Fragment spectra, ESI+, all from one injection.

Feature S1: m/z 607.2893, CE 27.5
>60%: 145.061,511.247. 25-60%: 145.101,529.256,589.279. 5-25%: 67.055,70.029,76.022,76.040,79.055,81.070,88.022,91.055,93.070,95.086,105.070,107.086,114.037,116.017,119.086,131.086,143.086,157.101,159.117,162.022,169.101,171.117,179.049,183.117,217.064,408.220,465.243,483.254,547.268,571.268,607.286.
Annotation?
Losses from the precursor: H2O to 589.279, 2 H2O to 571.268, C2H4O2 to 547.268. Low-mass fragments fit 171.117 C13H15+, 169.101 C13H13+, 159.117 C12H15+, 157.101 C12H13+, 145.101 C11H13+, 145.061 C5H9N2O3+, 143.086 C11H11+, 131.086 C10H11+, 119.086 C9H11+, 107.086 C8H11+, 105.070 C8H9+, 95.086 C7H11+, 93.070 C7H9+, 91.055 C7H7+, 81.070 C6H9+, 76.040 C2H6NO2+. No confident formula. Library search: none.

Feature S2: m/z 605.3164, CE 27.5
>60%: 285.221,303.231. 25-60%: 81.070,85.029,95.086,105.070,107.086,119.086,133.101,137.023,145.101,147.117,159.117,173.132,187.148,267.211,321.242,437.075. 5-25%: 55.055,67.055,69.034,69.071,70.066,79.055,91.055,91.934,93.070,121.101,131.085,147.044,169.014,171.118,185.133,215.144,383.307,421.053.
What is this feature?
Low-mass fragments fit 173.132 C13H17+, 171.118 C13H15+, 159.117 C12H15+, 147.117 C11H15+, 145.101 C11H13+, 133.101 C10H13+, 131.085 C10H11+, 121.101 C9H13+, 119.086 C9H11+, 107.086 C8H11+, 105.070 C8H9+, 95.086 C7H11+, 93.070 C7H9+, 91.055 C7H7+, 85.029 C4H5O2+, 81.070 C6H9+, 79.055 C6H7+, 70.066 C4H8N+, 69.034 C4H5O+. Commonly read as 91.055 (benzyl or tropylium), though other structures fit. No confident formula. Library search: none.

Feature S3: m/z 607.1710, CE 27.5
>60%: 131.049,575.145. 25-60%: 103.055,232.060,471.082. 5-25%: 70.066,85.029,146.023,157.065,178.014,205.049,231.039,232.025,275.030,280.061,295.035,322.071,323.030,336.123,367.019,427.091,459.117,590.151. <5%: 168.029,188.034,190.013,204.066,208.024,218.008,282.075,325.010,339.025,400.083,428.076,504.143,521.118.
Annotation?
Losses from the precursor: CH4O to 575.145. Tentative formulas, best first: C34H27N2O9+ (90% of fragment height); C26H31N4O11S+ (97% of fragment height). Top candidate: [M+H]+ of C34H26N2O9. Under C34H27N2O9+: fragment formulas: 575.145 C33H23N2O8+, 471.082 C25H15N2O8+, 428.076 C24H14NO7+, 400.083 C23H14NO6+, 336.123 C20H18NO4+, 322.071 C18H12NO5+, 280.061 C16H10NO4+, 275.030 C12H7N2O6+, 232.060 C12H10NO4+, 232.025 C11H6NO5+, 231.039 C11H7N2O4+, 208.024 C9H6NO5+, 205.049 C11H9O4+, 157.065 C11H9O+, 131.049 C9H7O+, 103.055 C8H7+, 85.029 C4H5O2+, 70.066 C4H8N+. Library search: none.

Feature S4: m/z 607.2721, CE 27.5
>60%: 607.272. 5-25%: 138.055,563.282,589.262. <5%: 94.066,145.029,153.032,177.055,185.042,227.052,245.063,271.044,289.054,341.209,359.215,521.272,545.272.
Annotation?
Ion formula probably C29H44NaO12+. Estimated probability 0.81.
Annotated peaks: 607.272 C29H44NaO12+ precursor; 589.262 C29H42NaO11+ (H2O lost); 563.282 C28H44NaO10+ (CO2 lost); 545.272 C28H42NaO9+ (CH2O3 lost); 521.272 C26H42NaO9+ (C3H2O3 lost); 341.209 C20H30NaO3+; 289.054 C9H14NaO9+; 245.063 C8H14NaO7+; 177.055 C10H9O3+; 145.029 C9H5O2+

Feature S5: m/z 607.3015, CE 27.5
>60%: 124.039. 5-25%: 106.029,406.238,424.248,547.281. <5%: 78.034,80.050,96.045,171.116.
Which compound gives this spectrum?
Ion formula probably C34H43N2O8+. Estimated probability 0.85.
Annotated peaks: 547.281 C32H39N2O6+ (C2H4O2 lost); 424.248 C26H34NO4+; 406.238 C26H32NO3+; 124.039 C6H6NO2+; 106.029 C6H4NO+; 78.034 C5H4N+

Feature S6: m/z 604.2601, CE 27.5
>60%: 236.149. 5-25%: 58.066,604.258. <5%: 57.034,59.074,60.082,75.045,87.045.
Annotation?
Tentative formulas, best first: C27H42NO14+ (62% of fragment height). Under C27H42NO14+: main product ions: 236.149 C10H22NO5+, 87.045 C4H7O2+, 57.034 C3H5O+. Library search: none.

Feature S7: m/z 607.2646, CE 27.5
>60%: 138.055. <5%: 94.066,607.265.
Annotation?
Low-mass fragments fit 138.055 C7H8NO2+. Tentative formulas, best first: C33H39N2O9+ (93% of fragment height). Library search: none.

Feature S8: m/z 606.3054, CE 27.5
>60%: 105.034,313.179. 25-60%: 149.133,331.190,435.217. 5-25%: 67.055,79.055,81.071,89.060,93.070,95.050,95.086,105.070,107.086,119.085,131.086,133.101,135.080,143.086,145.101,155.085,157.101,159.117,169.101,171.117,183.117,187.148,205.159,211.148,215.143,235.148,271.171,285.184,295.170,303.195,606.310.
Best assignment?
Low-mass fragments fit 171.117 C13H15+, 169.101 C13H13+, 159.117 C12H15+, 157.101 C12H13+, 155.085 C12H11+, 149.133 C11H17+, 145.101 C11H13+, 143.086 C11H11+, 135.080 C9H11O+, 133.101 C10H13+, 131.086 C10H11+, 119.085 C9H11+, 107.086 C8H11+, 105.070 C8H9+, 95.086 C7H11+, 95.050 C6H7O+, 93.070 C7H9+, 89.060 C4H9O2+, 81.071 C6H9+, 79.055 C6H7+. Tentative formulas, best first: C35H44NO8+ (97% of fragment height). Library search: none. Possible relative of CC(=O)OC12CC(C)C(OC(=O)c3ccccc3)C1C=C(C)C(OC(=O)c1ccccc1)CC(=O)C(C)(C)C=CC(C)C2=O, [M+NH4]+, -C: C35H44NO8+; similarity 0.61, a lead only.

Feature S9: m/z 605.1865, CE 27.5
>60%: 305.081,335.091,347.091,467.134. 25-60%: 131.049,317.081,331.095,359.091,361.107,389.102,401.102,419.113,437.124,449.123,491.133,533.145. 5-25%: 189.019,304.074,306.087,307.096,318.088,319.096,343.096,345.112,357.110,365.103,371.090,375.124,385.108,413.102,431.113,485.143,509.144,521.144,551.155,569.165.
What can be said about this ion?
C29H33O14+; most likely C29H32O14 as [M+H]+. No structure assigned. Class: Flavonoids. Estimated probability 0.81.
Annotated peaks: 569.165 C29H29O12+ (2 H2O lost); 551.155 C29H27O11+ (3 H2O lost); 533.145 C29H25O10+ (H8O4 lost); 521.144 C28H25O10+ (CH8O4 lost); 509.144 C27H25O10+ (C2H8O4 lost); 467.134 C25H23O9+; 437.124 C24H21O8+; 375.124 C23H19O5+; 365.103 C21H17O6+; 361.107 C22H17O5+; 347.091 C21H15O5+; 345.112 C22H17O4+; 335.091 C20H15O5+; 319.096 C20H15O4+; 317.081 C20H13O4+; 305.081 C19H13O4+; 304.074 C19H12O4+•; 131.049 C9H7O+

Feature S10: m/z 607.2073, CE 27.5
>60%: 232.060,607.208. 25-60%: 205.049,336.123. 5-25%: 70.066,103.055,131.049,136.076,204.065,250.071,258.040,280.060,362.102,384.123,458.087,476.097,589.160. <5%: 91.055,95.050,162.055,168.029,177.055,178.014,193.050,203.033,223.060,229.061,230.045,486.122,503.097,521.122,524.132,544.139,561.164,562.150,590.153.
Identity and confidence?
Low-mass fragments fit 136.076 C8H10NO+, 103.055 C8H7+. Tentative formulas, best first: C35H31N2O8+ (83% of fragment height). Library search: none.

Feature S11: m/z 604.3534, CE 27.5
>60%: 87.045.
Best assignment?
Ion formula probably C26H54NO14+. Estimated probability 0.60.
Annotated peaks: 87.045 C4H7O2+

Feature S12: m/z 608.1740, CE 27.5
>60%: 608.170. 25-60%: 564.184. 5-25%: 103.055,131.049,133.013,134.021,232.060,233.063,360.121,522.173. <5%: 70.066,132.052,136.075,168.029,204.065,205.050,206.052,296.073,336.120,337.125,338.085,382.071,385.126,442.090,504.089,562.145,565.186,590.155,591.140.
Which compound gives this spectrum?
Losses from the precursor: CO2 to 564.184, C3H2O3 to 522.173. Low-mass fragments fit 103.055 C8H7+, 70.066 C4H8N+. No confident formula. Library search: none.

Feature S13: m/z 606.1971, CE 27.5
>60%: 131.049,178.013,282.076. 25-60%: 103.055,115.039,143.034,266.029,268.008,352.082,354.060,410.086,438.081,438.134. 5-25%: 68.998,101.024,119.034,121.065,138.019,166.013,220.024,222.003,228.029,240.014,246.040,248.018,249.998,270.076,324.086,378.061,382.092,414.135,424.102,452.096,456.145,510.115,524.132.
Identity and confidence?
Tentative formulas, best first: C32H32NO11+ (91% of fragment height). Under C32H32NO11+: peaks explained: 456.145 C27H22NO6+, 438.134 C27H20NO5+, 424.102 C22H18NO8+, 414.135 C25H20NO5+, 382.092 C20H16NO7+, 378.061 C20H12NO7+, 354.060 C18H12NO7+, 352.082 C19H14NO6+, 324.086 C18H14NO5+, 282.076 C16H12NO4+, 270.076 C15H12NO4+, 268.008 C10H6NO8+, 266.029 C11H8NO7+, 248.018 C11H6NO6+, 246.040 C12H8NO5+, 240.014 C9H6NO7+, 220.024 C10H6NO5+, 166.013 C7H4NO4+, 143.034 C6H7O4+, 138.019 C6H4NO3+, 131.049 C9H7O+, 121.065 C8H9O+, 119.034 C4H7O4+, 115.039 C5H7O3+, 103.055 C8H7+, 101.024 C4H5O3+, 68.998 C3HO2+. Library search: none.

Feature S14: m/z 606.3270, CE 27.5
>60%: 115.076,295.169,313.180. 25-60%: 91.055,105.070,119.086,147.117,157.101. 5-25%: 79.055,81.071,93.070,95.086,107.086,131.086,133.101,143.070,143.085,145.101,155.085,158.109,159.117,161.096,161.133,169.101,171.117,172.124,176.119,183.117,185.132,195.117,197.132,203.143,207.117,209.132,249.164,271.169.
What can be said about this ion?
Ion formula probably C32H48NO10+. Estimated probability 0.83.
Annotated peaks: 313.180 C20H25O3+; 295.169 C20H23O2+; 271.169 C18H23O2+; 249.164 C19H21+; 209.132 C16H17+; 207.117 C16H15+; 203.143 C14H19O+; 197.132 C15H17+; 195.117 C15H15+; 185.132 C14H17+; 183.117 C14H15+; 172.124 C13H16+•; 171.117 C13H15+; 169.101 C13H13+; 161.133 C12H17+; 161.096 C11H13O+; 159.117 C12H15+; 158.109 C12H14+•; 157.101 C12H13+; 155.085 C12H11+; 147.117 C11H15+; 145.101 C11H13+; 143.085 C11H11+; 143.070 C7H11O3+; 133.101 C10H13+; 131.086 C10H11+; 119.086 C9H11+; 115.076 C6H11O2+; 107.086 C8H11+; 105.070 C8H9+; 95.086 C7H11+; 93.070 C7H9+; 91.055 C7H7+; 81.071 C6H9+; 79.055 C6H7+

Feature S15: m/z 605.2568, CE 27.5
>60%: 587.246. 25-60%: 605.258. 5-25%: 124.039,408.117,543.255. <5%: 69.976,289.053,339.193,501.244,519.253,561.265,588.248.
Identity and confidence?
Ion formula probably C29H42NaO12+. Estimated probability 0.72.
Annotated peaks: 605.258 C29H42NaO12+ precursor; 587.246 C29H40NaO11+ (H2O lost); 289.053 C9H14NaO9+

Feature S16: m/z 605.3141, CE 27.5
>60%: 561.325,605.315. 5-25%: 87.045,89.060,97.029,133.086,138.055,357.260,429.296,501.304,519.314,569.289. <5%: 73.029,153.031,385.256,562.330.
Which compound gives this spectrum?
Losses from the precursor: CO2 to 561.325, C3H2O3 to 519.314. Low-mass fragments fit 138.055 C7H8NO2+, 133.086 C6H13O3+, 97.029 C5H5O2+, 89.060 C4H9O2+. No confident formula. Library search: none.

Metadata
Species named by the depositors: Scutellaria barbata
Instrument: Q Exactive
Title: Reference metabolome of Scutellaria barbata, several tissues, redundant spectra removed
